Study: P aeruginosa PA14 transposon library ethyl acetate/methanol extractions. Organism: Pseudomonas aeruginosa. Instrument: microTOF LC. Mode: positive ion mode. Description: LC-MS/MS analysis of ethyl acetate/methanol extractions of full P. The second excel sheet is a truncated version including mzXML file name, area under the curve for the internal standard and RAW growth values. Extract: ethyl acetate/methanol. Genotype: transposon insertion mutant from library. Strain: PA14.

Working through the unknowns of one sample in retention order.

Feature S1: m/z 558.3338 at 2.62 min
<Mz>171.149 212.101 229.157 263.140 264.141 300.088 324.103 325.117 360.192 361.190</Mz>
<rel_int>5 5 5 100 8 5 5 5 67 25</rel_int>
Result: Likely CC(C)C(N)C(=O)NC(C(=O)N1CCCC1C(=O)N1CCCC1C(=O)NC(Cc1ccccc1)C(=O)O)C(C)C or a close isomer (C29H43N5O6, [M+H]+). A better scan would help confirm this.
Ranked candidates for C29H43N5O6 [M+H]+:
  0.70 CC(C)C(N)C(=O)NC(C(=O)N1CCCC1C(=O)N1CCCC1C(=O)NC(Cc1ccccc1)C(=O)O)C(C)C
  0.30 something else

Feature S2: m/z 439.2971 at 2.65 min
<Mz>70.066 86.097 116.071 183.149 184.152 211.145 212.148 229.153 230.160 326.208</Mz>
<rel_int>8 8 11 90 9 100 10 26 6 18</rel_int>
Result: Ion C22H39N4O5+, likely [M+H]+ of C22H38N4O5; structure open. A better scan would help confirm this.

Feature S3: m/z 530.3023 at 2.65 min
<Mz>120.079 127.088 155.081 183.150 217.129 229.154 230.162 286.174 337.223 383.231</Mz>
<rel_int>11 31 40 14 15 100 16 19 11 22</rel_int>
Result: Tentatively CCC(C)C(NC(=O)C1CCCN1C(=O)CNC(=O)C1CCCN1C(=O)C(N)Cc1ccccc1)C(=O)O or a related isomer (C27H39N5O6, [M+H]+). A better scan would help confirm this.
Ranked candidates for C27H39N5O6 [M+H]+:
  0.33 CCC(C)C(NC(=O)C1CCCN1C(=O)CNC(=O)C1CCCN1C(=O)C(N)Cc1ccccc1)C(=O)O
  0.07 CC(C)CC(NC(=O)C1CCCN1C(=O)CNC(=O)C1CCCN1C(=O)C(N)Cc1ccccc1)C(=O)O (in silico)
  0.03 CCC(C)C(NC(=O)C1CCCN1C(=O)C(Cc1ccccc1)NC(=O)C1CCCN1C(=O)CN)C(=O)O
  0.57 something else

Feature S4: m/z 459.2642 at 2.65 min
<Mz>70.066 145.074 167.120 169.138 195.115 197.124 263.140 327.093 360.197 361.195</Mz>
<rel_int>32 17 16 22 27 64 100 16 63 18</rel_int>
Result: Ion C24H35N4O5+, likely [M+H]+ of C24H34N4O5; structure open. A better scan would help confirm this.
Ranked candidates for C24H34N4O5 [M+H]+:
  0.09 CC(C)C(N)C(=O)N1CCCC1C(=O)N1CCCC1C(=O)NC(Cc1ccccc1)C(=O)O (in silico)
  0.04 CC(C)C(NC(=O)C1CCCN1)C(=O)N1CCCC1C(=O)NC(Cc1ccccc1)C(=O)O (in silico)
  0.03 CC(C)C(N)C(=O)N1CCCC1C(=O)NC(Cc1ccccc1)C(=O)N1CCCC1C(=O)O (in silico)
  0.84 something else

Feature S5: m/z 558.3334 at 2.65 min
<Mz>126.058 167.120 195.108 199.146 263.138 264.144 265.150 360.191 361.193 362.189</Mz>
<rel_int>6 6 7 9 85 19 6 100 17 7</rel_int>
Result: Tentatively CC(C)C(N)C(=O)NC(C(=O)N1CCCC1C(=O)N1CCCC1C(=O)NC(Cc1ccccc1)C(=O)O)C(C)C or a related isomer (C29H43N5O6, [M+H]+). Class: Polypeptides.
Ranked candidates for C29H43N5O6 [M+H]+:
  0.64 CC(C)C(N)C(=O)NC(C(=O)N1CCCC1C(=O)N1CCCC1C(=O)NC(Cc1ccccc1)C(=O)O)C(C)C
  0.36 something else

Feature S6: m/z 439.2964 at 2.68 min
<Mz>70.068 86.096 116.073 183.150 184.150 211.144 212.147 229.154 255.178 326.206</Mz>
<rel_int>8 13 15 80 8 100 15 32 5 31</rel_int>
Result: Best ion formula, uncertain: C22H39N4O5+. A better scan would help confirm this.

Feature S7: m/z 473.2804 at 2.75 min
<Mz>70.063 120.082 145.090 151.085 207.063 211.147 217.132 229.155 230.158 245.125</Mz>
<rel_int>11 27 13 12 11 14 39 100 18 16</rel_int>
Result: Ion C25H37N4O5+, likely [M+H]+ of C25H36N4O5; structure open. A better scan would help confirm this.
Ranked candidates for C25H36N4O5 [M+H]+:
  0.15 CCC(C)C(NC(=O)C1CCCN1C(=O)C(Cc1ccccc1)NC(=O)C1CCCN1)C(=O)O (in silico)
  0.03 CC(C)CC(NC(=O)C1CCCN1C(=O)C(Cc1ccccc1)NC(=O)C1CCCN1)C(=O)O (in silico)
  0.82 something else

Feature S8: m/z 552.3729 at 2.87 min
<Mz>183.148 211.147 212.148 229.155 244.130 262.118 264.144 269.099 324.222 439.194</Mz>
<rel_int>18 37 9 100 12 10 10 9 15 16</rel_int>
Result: Ion C28H50N5O6+, likely [M+H]+ of C28H49N5O6; structure open. A better scan would help confirm this.
Ranked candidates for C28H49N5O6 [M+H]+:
  0.11 CCC(C)C(N)C(=O)N1CCCC1C(=O)NC(C(=O)N1CCCC1C(=O)NC(C(=O)O)C(C)CC)C(C)CC (in silico)
  0.04 CC(C)CC(N)C(=O)N1CCCC1C(=O)NC(CC(C)C)C(=O)N1CCCC1C(=O)NC(CC(C)C)C(=O)O
  0.85 something else

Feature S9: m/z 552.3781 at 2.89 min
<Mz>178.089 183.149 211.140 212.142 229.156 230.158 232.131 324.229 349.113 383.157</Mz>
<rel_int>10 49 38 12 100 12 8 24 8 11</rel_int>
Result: Best ion formula, uncertain: C28H50N5O6+.
Ranked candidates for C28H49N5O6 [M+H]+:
  0.13 CCC(C)C(N)C(=O)N1CCCC1C(=O)NC(C(=O)N1CCCC1C(=O)NC(C(=O)O)C(C)CC)C(C)CC (in silico)
  0.87 something else

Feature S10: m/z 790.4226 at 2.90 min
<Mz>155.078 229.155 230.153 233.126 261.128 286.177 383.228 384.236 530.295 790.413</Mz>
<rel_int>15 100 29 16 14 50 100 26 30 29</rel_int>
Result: Ion C41H56N7O9+, likely [M+H]+ of C41H55N7O9; structure open. A better scan would help confirm this.
Ranked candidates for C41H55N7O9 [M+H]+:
  0.38 CCC(C)C(NC(=O)C1CCCN1C(=O)CNC(=O)C1CCCN1C(=O)C(Cc1ccccc1)NC(=O)C1CCCN1C(=O)C(N)Cc1ccc(O)cc1)C(=O)O
  0.62 something else

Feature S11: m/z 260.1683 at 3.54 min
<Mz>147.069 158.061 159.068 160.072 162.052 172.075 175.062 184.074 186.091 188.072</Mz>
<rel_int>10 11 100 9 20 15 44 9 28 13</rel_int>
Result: Probably not a sample metabolite as such: calcium adduct ion, CaC15H26N+.

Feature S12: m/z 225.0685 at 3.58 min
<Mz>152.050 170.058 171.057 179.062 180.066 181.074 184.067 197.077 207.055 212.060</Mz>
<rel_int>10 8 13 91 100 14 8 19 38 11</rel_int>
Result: Neutral losses: CH2O2 to 179.062. [M+H]+ of C13H8N2O2: phenazine-1-carboxylic acid, O=C(O)c1cccc2nc3ccccc3nc12. Class: Diazanaphthalenes.
Ranked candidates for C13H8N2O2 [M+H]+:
  0.95 phenazine-1-carboxylic acid, O=C(O)c1cccc2nc3ccccc3nc12
  0.05 something else

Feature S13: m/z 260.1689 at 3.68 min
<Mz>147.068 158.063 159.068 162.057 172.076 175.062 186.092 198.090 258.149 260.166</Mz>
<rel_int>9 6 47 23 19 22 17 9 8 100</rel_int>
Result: Probably not a sample metabolite as such: calcium adduct ion, CaC15H26N+.

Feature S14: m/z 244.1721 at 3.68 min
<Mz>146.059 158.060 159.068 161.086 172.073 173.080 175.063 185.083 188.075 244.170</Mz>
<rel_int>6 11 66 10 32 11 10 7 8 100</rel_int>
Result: [M+H]+ of C16H21NO: HHQ, CCCCCCCc1cc(=O)c2ccccc2[nH]1.

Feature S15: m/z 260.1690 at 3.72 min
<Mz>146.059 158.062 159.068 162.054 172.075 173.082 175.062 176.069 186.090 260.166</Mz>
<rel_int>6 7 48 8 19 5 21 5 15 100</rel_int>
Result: Probably not a sample metabolite as such: calcium adduct ion, CaC15H26N+.

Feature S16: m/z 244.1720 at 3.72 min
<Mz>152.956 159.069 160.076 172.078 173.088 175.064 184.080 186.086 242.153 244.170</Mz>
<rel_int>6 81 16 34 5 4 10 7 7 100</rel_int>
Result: Likely HHQ, CCCCCCCc1cc(=O)c2ccccc2[nH]1 (C16H21NO, [M+H]+). A better scan would help confirm this.
Ranked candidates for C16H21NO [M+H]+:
  0.88 HHQ, CCCCCCCc1cc(=O)c2ccccc2[nH]1
  0.12 something else

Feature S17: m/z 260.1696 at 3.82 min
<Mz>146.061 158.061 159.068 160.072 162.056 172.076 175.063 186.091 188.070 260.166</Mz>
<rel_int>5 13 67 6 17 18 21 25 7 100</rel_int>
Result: Probably not a sample metabolite as such: calcium adduct ion, CaC15H26N+.

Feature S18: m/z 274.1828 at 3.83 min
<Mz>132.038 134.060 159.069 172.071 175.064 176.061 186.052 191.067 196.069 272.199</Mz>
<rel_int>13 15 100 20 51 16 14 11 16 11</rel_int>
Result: Best ion formula, uncertain: C17H24NO2+.
Ranked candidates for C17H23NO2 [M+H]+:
  0.10 2-(8-hydroxyoctyl)-1H-quinolin-4-one, O=c1cc(CCCCCCCCO)[nH]c2ccccc12
  0.04 2-heptyl-1-methoxy-4(1H)-quinolinone, CCCCCCCc1cc(=O)c2ccccc2n1OC
  0.86 something else

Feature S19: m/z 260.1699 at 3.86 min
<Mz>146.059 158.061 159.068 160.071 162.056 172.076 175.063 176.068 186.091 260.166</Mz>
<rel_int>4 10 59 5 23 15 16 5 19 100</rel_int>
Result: Probably not a sample metabolite as such: calcium adduct ion, CaC15H26N+.

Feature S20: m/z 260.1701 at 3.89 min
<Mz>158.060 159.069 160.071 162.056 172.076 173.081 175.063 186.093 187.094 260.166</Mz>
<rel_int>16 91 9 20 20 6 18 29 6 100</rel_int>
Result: Probably not a sample metabolite as such: calcium adduct ion, CaC15H26N+.

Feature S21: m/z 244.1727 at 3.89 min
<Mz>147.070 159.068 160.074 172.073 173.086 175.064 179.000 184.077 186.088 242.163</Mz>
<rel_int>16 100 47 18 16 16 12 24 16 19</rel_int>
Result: Best ion formula, uncertain: C16H22NO+. A better scan would help confirm this.

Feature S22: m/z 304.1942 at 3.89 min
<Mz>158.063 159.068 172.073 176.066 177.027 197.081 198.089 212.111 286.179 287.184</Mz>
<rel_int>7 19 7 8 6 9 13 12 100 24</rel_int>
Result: Best ion formula, uncertain: C18H26NO3+.

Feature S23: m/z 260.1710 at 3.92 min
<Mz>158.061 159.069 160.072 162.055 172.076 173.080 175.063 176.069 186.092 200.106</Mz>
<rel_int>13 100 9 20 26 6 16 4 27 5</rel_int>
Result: Probably not a sample metabolite as such: calcium adduct ion, CaC15H26N+.

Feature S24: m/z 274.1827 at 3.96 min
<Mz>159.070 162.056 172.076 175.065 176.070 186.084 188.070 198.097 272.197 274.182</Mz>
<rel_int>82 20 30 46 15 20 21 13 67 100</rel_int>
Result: Best ion formula, uncertain: C17H24NO2+. A better scan would help confirm this.

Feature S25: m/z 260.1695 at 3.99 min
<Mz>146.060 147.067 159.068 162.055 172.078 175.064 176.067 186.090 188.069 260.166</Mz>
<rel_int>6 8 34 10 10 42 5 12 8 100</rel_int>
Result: Probably not a sample metabolite as such: calcium adduct ion, CaC15H26N+.

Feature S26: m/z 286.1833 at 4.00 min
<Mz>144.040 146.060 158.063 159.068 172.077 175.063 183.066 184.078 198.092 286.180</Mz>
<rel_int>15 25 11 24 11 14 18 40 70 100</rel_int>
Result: [M+H]+ of C18H23NO2; best candidate, uncertain: 1-hydroxy-2-(non-1-en-1-yl)quinolin-4-one, CCCCCCCC=Cc1cc(=O)c2ccccc2n1O.
Ranked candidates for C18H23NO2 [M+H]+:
  0.54 1-hydroxy-2-(non-1-en-1-yl)quinolin-4-one, CCCCCCCC=Cc1cc(=O)c2ccccc2n1O
  0.17 CCCCCC=CCc1c(C)c(O)c2ccccc2[n+]1[O-]
  0.29 something else

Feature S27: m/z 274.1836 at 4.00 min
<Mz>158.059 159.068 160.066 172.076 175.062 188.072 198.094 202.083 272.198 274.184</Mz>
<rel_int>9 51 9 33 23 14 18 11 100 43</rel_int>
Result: Probably not a sample metabolite as such: calcium adduct ion, CaC16H28N+.

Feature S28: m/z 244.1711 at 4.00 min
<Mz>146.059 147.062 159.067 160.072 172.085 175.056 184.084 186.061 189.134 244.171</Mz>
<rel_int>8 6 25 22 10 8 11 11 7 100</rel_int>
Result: Best ion formula, uncertain: C16H22NO+. A better scan would help confirm this.

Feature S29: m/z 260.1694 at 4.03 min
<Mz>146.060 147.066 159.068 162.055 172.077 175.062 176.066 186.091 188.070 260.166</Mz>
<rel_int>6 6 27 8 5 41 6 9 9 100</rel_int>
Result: Probably not a sample metabolite as such: calcium adduct ion, CaC15H26N+.

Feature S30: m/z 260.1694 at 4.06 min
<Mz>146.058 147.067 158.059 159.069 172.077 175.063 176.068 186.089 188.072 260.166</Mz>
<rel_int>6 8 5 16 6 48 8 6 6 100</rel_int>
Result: Probably not a sample metabolite as such: calcium adduct ion, CaC15H26N+.

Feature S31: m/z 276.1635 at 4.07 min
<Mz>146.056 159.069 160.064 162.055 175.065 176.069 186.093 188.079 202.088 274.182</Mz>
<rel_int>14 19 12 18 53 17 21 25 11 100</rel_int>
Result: Probably not a sample metabolite as such: calcium adduct ion, CaC15H26NO+. A better scan would help confirm this.

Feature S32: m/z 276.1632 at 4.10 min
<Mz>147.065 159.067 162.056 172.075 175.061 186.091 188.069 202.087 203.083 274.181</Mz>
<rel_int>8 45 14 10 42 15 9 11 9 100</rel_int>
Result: Best ion formula, uncertain: C16H22NO3+. A better scan would help confirm this.

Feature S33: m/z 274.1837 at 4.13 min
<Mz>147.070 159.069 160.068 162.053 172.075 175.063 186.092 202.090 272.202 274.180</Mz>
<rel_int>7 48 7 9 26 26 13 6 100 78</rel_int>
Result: Ion C17H24NO2+, likely [M+H]+ of C17H23NO2; structure open.
Ranked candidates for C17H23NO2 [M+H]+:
  0.11 1-hydroxy-2-octylquinolin-4-one, CCCCCCCCc1cc(=O)c2ccccc2n1O
  0.11 3-hydroxy-2-octyl-1H-quinolin-4-one, CCCCCCCCc1nc2ccccc2c(O)c1O (in silico)
  0.07 2-heptyl-1-methoxy-4(1H)-quinolinone, CCCCCCCc1cc(=O)c2ccccc2n1OC
  0.03 CCCCCCCc1[nH]c2ccccc2c(=O)c1OC (in silico)
  0.68 something else

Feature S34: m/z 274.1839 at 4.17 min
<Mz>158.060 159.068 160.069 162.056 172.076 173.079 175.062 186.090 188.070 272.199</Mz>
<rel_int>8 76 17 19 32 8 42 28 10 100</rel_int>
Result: Probably not a sample metabolite as such: calcium adduct ion, CaC16H28N+.
